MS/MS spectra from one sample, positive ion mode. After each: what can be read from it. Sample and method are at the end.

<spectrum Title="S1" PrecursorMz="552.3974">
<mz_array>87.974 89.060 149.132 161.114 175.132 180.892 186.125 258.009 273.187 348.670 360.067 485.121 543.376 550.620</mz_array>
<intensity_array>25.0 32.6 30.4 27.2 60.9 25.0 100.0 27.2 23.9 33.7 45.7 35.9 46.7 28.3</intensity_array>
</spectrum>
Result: Low-mass fragments fit 149.132 C11H17+, 89.060 C4H9O2+. Commonly read as 89.060 (polyethylene glycol unit), though other structures fit. Elutes at 7.0 min.

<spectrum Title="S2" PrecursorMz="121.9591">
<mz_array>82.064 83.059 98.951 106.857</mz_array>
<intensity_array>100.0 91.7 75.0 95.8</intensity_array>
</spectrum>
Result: Likely inorganic or metal-containing ion. A better scan would help confirm this. (p = 0.57). Elutes at 10.2 min.

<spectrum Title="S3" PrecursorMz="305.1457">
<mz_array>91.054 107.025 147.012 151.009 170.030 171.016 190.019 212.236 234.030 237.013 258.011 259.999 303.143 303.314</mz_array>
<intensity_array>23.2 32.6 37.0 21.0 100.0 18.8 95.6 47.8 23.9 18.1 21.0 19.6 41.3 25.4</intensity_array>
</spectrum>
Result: Low-mass fragments fit 91.054 C7H7+. Commonly read as 91.054 (benzyl or tropylium), though other structures fit. Elutes at 10.2 min.

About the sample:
MS platform: maXis
Study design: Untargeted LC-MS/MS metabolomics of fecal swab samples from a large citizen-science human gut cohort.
Run type: blank
Data set: AmericanGut3K dataset
Tags: Fecal
